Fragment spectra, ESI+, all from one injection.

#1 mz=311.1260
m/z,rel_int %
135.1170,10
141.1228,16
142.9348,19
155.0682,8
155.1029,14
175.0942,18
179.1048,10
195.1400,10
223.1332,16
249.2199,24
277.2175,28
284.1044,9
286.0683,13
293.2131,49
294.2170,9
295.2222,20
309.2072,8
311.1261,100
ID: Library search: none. No formula scored well. Small ions: 135.1170 C10H15+. Elutes at 4.1 min.

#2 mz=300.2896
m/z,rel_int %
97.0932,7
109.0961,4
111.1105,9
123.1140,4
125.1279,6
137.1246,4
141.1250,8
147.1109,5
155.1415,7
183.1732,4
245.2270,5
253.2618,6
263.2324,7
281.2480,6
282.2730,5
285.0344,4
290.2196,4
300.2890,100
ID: Best ion formula, uncertain: C18H38NO2+. Elutes at 4.2 min.

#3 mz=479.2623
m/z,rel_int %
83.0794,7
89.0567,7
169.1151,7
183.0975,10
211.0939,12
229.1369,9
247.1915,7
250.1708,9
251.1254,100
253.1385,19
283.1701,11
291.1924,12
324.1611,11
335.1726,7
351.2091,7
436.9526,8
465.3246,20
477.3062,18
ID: [2M+Na]+ of C12H20O4; best candidate, uncertain: Dibutyl maleate, CCCCOC(=O)C=CC(=O)OCCCC. This ion alone may not settle the call. Confidence 0.68. Elutes at 4.3 min.
Peaks:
  183.0975 C8H16NaO3+
  247.1915 C13H27O4+
  253.1385 C12H22NaO4+
  351.2091 C18H32NaO5+

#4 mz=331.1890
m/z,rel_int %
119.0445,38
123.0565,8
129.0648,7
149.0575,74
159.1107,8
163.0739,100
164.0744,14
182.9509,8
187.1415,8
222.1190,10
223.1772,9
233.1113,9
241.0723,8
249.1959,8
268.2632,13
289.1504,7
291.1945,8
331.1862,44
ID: Best ion formula, uncertain: C20H27O4+. This scan alone may not settle the call. Confidence 0.78. Elutes at 4.4 min.
Peaks:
  149.0575 C9H9O2+
  163.0739 C10H11O2+
  331.1862 C20H27O4+ (precursor)

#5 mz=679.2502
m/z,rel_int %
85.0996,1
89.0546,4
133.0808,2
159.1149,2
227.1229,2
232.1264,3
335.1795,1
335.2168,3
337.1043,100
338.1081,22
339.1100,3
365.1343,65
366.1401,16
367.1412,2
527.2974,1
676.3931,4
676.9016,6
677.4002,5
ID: Best ion formula, uncertain: C38H40NaO10+. This ion alone may not settle the call. Confidence 0.53. Elutes at 4.5 min.

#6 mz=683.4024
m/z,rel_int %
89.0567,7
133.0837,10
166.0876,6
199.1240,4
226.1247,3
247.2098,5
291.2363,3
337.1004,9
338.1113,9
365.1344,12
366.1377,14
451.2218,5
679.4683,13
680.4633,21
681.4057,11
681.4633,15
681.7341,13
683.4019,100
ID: Best ion formula, uncertain: C42H55N2O6+. This ion alone may not settle the call. Elutes at 4.5 min.

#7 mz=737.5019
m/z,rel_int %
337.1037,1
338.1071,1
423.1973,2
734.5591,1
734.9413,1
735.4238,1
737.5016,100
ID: Best ion formula, uncertain: C36H74NaO13+. This scan alone may not settle the call. Elutes at 4.7 min.

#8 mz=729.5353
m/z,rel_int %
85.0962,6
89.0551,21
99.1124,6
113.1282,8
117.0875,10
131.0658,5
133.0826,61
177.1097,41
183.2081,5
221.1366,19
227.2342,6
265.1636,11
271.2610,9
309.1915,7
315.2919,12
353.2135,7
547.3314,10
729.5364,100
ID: Best ion formula, uncertain: C37H77O13+. This scan alone may not settle the call. Elutes at 4.8 min.

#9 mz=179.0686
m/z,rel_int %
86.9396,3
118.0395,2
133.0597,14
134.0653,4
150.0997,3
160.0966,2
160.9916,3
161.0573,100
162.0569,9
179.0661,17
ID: [M+H]+ of C10H10O3; a weak lead is 4-Methoxycinnamic acid, COc1ccc(C=CC(=O)O)cc1 or something close to it. This scan alone may not settle the call. Confidence 0.54. Elutes at 5.2 min.
Candidates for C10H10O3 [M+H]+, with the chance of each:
  4-Methoxycinnamic acid, COc1ccc(C=CC(=O)O)cc1, p=29%
  something else, p=71%
Peaks:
  161.0573 C10H9O2+ (loss of H2O)

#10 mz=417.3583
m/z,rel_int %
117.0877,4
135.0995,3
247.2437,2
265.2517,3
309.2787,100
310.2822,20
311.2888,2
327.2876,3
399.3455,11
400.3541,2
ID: Best ion formula, uncertain: C24H49O5+. This ion alone may not settle the call. Some main peaks are unassigned, so the spectrum may be mixed. Elutes at 5.3 min.

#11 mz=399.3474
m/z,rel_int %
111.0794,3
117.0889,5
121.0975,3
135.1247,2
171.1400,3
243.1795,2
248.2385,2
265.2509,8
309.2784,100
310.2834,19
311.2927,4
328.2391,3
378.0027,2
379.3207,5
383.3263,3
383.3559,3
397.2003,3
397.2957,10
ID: [M+H]+ of C24H46O4; a weak lead is 2-(2-ethoxyethoxy)ethyl (Z)-octadec-9-enoate, CCCCCCCCC=CCCCCCCCC(=O)OCCOCCOCC or something close to it. Likely class: Fatty Acyls. Confidence 0.56. Elutes at 5.3 min.
Candidates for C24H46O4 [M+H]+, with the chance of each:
  2-(2-ethoxyethoxy)ethyl (Z)-octadec-9-enoate, CCCCCCCCC=CCCCCCCCC(=O)OCCOCCOCC, p=56%
  something else, p=44%
Peaks:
  117.0889 C6H13O2+
  265.2509 C18H33O+
  309.2784 C20H37O2+ (loss of C4H10O2)
  311.2927 C20H39O2+ (loss of C4H8O2)

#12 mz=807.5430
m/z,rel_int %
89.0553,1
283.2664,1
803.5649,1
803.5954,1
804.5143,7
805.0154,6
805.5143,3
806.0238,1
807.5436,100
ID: Best ion formula, uncertain: C40H80NaO14+. Elutes at 5.4 min.

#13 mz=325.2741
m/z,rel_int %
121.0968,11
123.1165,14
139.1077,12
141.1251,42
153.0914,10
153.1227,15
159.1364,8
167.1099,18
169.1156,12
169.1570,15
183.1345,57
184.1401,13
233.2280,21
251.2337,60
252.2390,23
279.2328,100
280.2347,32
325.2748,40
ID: Likely formula C20H36O3 ([M+H]+, ion C20H37O3+). Confidence 0.87. Elutes at 5.4 min.
Peaks:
  123.1165 C9H15+
  141.1251 C9H17O+
  153.0914 C9H13O2+
  159.1364 C9H19O2+
  169.1570 C11H21O+
  251.2337 C17H31O+ (loss of C3H6O2)
  279.2328 C18H31O2+ (loss of C2H6O)
  325.2748 C20H37O3+ (precursor)

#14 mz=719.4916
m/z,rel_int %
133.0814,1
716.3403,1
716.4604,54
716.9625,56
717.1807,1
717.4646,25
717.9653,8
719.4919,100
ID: Best ion formula, uncertain: C36H72NaO12+. Some main peaks are unassigned, so the spectrum may be mixed. Elutes at 5.4 min.

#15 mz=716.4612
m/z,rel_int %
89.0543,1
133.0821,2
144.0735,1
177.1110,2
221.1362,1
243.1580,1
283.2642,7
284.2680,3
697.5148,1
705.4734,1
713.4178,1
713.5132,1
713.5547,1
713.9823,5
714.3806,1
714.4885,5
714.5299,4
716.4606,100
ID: Best ion formula, uncertain: C34H70NO12S+. This scan alone may not settle the call. Elutes at 5.4 min.

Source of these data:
Sample origin: Homo sapiens
Acquired on: maXis
Run details: clinical group: healthy; material: skin
Title: DrugMetabolism
Accession: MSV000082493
